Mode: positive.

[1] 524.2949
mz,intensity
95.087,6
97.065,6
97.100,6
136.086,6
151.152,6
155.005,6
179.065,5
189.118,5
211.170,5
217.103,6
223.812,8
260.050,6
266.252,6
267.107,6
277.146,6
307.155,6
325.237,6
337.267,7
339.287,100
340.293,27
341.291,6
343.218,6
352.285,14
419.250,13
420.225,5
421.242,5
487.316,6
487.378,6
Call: C24H47NO9P+; most likely C24H46NO9P as [M+H]+. No structure assigned. (p = 0.82). Elutes at 352 s.
Assigned peaks: 95.087 C7H11+ | 97.065 C6H9O+ | 97.100 C7H13+ | 211.170 C13H23O2+ | 217.103 C17H13+ | 325.237 C19H33O4+ | 339.287 C21H39O3+ | 352.285 C21H38NO3+

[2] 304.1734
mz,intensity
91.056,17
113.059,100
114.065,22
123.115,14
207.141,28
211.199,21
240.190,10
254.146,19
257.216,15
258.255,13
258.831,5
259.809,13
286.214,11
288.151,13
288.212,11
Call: Best ion formula, uncertain: C14H26NO6+. A better scan would help confirm this. Some main peaks are unassigned, so the spectrum may be mixed. Elutes at 354 s.

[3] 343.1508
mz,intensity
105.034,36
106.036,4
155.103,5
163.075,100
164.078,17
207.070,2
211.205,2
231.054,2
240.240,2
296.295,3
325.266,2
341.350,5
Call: Tentatively Di(propylene glycol) dibenzoate, CC(COCC(C)OC(=O)c1ccccc1)OC(=O)c1ccccc1 (C20H22O5, [M+H]+). A better scan would help confirm this. (p = 0.59). Elutes at 354 s.
Assigned peaks: 105.034 C7H5O+ | 163.075 C10H11O2+
Ranked candidates for C20H22O5 [M+H]+: Di(propylene glycol) dibenzoate, CC(COCC(C)OC(=O)c1ccccc1)OC(=O)c1ccccc1, p=0.59 | 2-(2-benzoyloxypropoxy)propyl benzoate, CC(COC(=O)c1ccccc1)OCC(C)OC(=O)c1ccccc1, p=0.08 | 3-(3-benzoyloxypropoxy)propyl benzoate, O=C(OCCCOCCCOC(=O)c1ccccc1)c1ccccc1, p=0.04 | none of these, p=0.29

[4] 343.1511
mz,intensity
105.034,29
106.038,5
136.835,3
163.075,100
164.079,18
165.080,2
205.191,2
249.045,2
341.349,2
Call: Tentatively Di(propylene glycol) dibenzoate, CC(COCC(C)OC(=O)c1ccccc1)OC(=O)c1ccccc1 (C20H22O5, [M+H]+). A better scan would help confirm this. (p = 0.56). Elutes at 356 s.
Assigned peaks: 105.034 C7H5O+ | 163.075 C10H11O2+
Ranked candidates for C20H22O5 [M+H]+: Di(propylene glycol) dibenzoate, CC(COCC(C)OC(=O)c1ccccc1)OC(=O)c1ccccc1, p=0.56 | 2-(2-benzoyloxypropoxy)propyl benzoate, CC(COC(=O)c1ccccc1)OCC(C)OC(=O)c1ccccc1, p=0.06 | 3-(3-benzoyloxypropoxy)propyl benzoate, O=C(OCCCOCCCOC(=O)c1ccccc1)c1ccccc1, p=0.05 | none of these, p=0.33

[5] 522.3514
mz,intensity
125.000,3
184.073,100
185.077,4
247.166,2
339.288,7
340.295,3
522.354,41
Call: Best ion formula, uncertain: C26H53NO7P+. (p = 0.81). Elutes at 357 s.
Assigned peaks: 184.073 C5H15NO4P+ | 339.288 C21H39O3+ | 522.354 precursor

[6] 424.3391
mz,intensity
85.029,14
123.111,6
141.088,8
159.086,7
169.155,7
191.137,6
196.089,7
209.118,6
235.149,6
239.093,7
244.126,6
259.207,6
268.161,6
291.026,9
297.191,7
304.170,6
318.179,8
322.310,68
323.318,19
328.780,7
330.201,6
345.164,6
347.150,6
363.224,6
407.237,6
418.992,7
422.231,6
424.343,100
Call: Tentative formulas, best first: C25H46NO4+ 0.16. Elutes at 358 s.

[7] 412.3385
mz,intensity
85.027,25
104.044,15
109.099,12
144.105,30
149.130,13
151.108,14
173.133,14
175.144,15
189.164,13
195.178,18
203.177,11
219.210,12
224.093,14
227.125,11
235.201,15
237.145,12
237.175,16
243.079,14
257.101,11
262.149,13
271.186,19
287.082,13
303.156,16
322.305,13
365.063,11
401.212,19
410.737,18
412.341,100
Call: Best ion formula, uncertain: C24H46NO4+. A better scan would help confirm this. Some main peaks are unassigned, so the spectrum may be mixed. Elutes at 358 s.

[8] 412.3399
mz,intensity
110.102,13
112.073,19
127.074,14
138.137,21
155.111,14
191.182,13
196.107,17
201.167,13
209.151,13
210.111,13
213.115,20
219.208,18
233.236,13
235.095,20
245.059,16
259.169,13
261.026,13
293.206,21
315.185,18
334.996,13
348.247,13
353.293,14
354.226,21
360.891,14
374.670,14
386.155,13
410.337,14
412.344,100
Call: Best ion formula, uncertain: C24H46NO4+. A better scan would help confirm this. Some main peaks are unassigned, so the spectrum may be mixed. Elutes at 359 s.

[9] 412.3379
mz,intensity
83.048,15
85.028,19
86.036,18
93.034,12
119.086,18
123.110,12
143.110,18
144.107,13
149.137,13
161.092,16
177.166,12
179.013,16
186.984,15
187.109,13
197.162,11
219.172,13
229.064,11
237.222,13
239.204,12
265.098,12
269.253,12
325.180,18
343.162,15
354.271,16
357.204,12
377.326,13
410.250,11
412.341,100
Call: Best ion formula, uncertain: C24H46NO4+. A better scan would help confirm this. Elutes at 360 s.

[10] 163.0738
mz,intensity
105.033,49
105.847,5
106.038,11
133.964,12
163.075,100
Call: Best ion formula, uncertain: C10H11O2+. (p = 0.51). Elutes at 361 s.
Assigned peaks: 105.033 C7H5O+ loss of C3H6O | 163.075 precursor
Ranked candidates for C10H10O2 [M+H]+: Benzoylacetone, CC(=O)CC(=O)c1ccccc1, p=0.34 | Allyl benzoate, C=CCOC(=O)c1ccccc1, p=0.04 | none of these, p=0.62

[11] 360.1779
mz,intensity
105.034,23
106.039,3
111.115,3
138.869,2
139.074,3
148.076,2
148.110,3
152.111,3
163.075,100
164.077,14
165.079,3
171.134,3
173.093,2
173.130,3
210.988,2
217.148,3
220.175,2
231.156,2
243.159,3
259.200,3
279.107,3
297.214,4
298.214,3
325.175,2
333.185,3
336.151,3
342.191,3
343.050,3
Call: Tentatively Di(propylene glycol) dibenzoate, CC(COCC(C)OC(=O)c1ccccc1)OC(=O)c1ccccc1 (C20H22O5, [M+NH4]+). (p = 0.59). Elutes at 362 s.
Assigned peaks: 105.034 C7H5O+ | 163.075 C10H11O2+
Ranked candidates for C20H22O5 [M+NH4]+: Di(propylene glycol) dibenzoate, CC(COCC(C)OC(=O)c1ccccc1)OC(=O)c1ccccc1, p=0.59 | 2-(2-benzoyloxypropoxy)propyl benzoate, CC(COC(=O)c1ccccc1)OCC(C)OC(=O)c1ccccc1, p=0.14 | 2-(1-benzoyloxypropan-2-yloxy)propyl benzoate, CC(COC(=O)c1ccccc1)OC(C)COC(=O)c1ccccc1, p=0.06 | 3-(3-benzoyloxypropoxy)propyl benzoate, O=C(OCCCOCCCOC(=O)c1ccccc1)c1ccccc1, p=0.04 | none of these, p=0.17

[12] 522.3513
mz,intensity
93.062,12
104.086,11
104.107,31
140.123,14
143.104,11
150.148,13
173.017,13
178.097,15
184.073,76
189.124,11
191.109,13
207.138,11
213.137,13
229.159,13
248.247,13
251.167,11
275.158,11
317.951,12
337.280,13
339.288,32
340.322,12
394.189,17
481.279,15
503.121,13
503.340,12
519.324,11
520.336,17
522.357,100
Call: Composition C26H53NO7P+; not identified further. A better scan would help confirm this. (p = 0.95). Elutes at 362 s.
Assigned peaks: 104.107 C5H14NO+ | 184.073 C5H15NO4P+ | 207.138 C13H19O2+ | 229.159 C16H21O+ | 339.288 C21H39O3+ | 340.322 C21H42NO2+ | 522.357 precursor

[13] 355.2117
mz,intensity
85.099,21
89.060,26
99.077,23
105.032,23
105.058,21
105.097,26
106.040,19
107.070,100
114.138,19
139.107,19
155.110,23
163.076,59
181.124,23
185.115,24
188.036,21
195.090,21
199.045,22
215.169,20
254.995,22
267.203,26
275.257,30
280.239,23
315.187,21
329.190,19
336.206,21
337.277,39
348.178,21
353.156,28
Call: Best ion formula, uncertain: C16H35O6S+. A better scan would help confirm this. Some main peaks are unassigned, so the spectrum may be mixed. Elutes at 364 s.

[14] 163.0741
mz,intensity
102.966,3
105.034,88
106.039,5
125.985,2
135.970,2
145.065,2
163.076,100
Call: Composition C10H11O2+; not identified further. A better scan would help confirm this. (p = 0.97). Elutes at 365 s.
Assigned peaks: 105.034 C7H5O+ loss of C3H6O | 163.076 precursor
Ranked candidates for C10H10O2 [M+H]+: Benzoylacetone, CC(=O)CC(=O)c1ccccc1, p=0.37 | Allyl benzoate, C=CCOC(=O)c1ccccc1, p=0.16 | none of these, p=0.47

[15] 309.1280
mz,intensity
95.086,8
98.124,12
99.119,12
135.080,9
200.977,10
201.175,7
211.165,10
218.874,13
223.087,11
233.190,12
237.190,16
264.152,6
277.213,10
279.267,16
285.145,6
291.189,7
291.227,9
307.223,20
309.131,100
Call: Best ion formula, uncertain: C14H22NaO6+. Another ion of the same compound would help confirm this. Elutes at 365 s.

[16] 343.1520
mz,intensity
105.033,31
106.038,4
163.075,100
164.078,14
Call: Tentatively Di(propylene glycol) dibenzoate, CC(COCC(C)OC(=O)c1ccccc1)OC(=O)c1ccccc1 (C20H22O5, [M+H]+). (p = 0.61). Elutes at 366 s.
Assigned peaks: 105.033 C7H5O+ | 163.075 C10H11O2+
Ranked candidates for C20H22O5 [M+H]+: Di(propylene glycol) dibenzoate, CC(COCC(C)OC(=O)c1ccccc1)OC(=O)c1ccccc1, p=0.61 | 2-(2-benzoyloxypropoxy)propyl benzoate, CC(COC(=O)c1ccccc1)OCC(C)OC(=O)c1ccccc1, p=0.11 | 3-(3-benzoyloxypropoxy)propyl benzoate, O=C(OCCCOCCCOC(=O)c1ccccc1)c1ccccc1, p=0.10 | 2-(1-benzoyloxypropan-2-yloxy)propyl benzoate, CC(COC(=O)c1ccccc1)OC(C)COC(=O)c1ccccc1, p=0.09 | none of these, p=0.09

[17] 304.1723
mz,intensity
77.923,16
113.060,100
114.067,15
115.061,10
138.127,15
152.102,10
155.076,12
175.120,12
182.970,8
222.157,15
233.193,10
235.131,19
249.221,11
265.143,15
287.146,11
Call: C14H26NO6+; most likely C14H22O6 as [M+NH4]+. No structure assigned. A better scan would help confirm this. (p = 0.76). Elutes at 369 s.
Assigned peaks: 113.060 C6H9O2+ | 287.146 C14H23O6+ loss of NH3
Ranked candidates for C14H22O6 [M+NH4]+: C=C(C)C(=O)OCCOCCOCCOC(=O)C(=C)C, p=0.36 | CC=CC(=O)OCCOCCOCCOC(=O)C=CC, p=0.03 | none of these, p=0.61

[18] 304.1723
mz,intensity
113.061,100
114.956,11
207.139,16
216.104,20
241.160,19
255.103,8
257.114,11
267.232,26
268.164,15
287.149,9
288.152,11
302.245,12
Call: C14H26NO6+; most likely C14H22O6 as [M+NH4]+. No structure assigned. A better scan would help confirm this. (p = 0.77). Elutes at 370 s.
Assigned peaks: 113.061 C6H9O2+ | 207.139 C13H19O2+ loss of CH7NO4 | 216.104 C13H14NO2+ loss of CH12O4 | 287.149 C14H23O6+ loss of NH3
Ranked candidates for C14H22O6 [M+NH4]+: C=C(C)C(=O)OCCOCCOCCOC(=O)C(=C)C, p=0.36 | CC=CC(=O)OCCOCCOCCOC(=O)C=CC, p=0.03 | none of these, p=0.61

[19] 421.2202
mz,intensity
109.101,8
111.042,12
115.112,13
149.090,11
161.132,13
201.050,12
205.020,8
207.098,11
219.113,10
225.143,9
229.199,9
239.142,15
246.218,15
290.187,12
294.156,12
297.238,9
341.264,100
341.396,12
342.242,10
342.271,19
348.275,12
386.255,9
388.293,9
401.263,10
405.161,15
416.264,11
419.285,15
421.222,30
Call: C18H38NaO7S+; most likely C18H38O7S as [M+Na]+. No structure assigned. A better scan would help confirm this. (p = 0.78). Elutes at 370 s.
Assigned peaks: 109.101 C8H13+ | 111.042 C4H8NaO2+ | 115.112 C7H15O+ | 161.132 C12H17+ | 229.199 C14H29S+ | 297.238 C16H34NaO3+ | 341.264 C18H38NaO4+ loss of SO3 | 421.222 precursor
Ranked candidates for C18H38O7S [M+Na]+: 2-[2-(2-dodecoxyethoxy)ethoxy]ethyl hydrogen sulfate, CCCCCCCCCCCCOCCOCCOCCOS(=O)(=O)O, p=0.33 | none of these, p=0.67

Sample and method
Source: Homo sapiens
Instrument: maXis
Study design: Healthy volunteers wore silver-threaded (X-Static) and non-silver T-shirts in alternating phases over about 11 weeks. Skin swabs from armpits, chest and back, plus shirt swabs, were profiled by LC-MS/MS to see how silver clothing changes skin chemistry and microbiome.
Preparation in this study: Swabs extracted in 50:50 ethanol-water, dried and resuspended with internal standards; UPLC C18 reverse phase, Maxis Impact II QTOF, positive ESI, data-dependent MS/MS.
Run details: clinical group: healthy; time: Week 3; material: skin swab, armpit; method: reverse phase C18, positive ESI, Maxis Impact II
Study: Lululemon clothes study
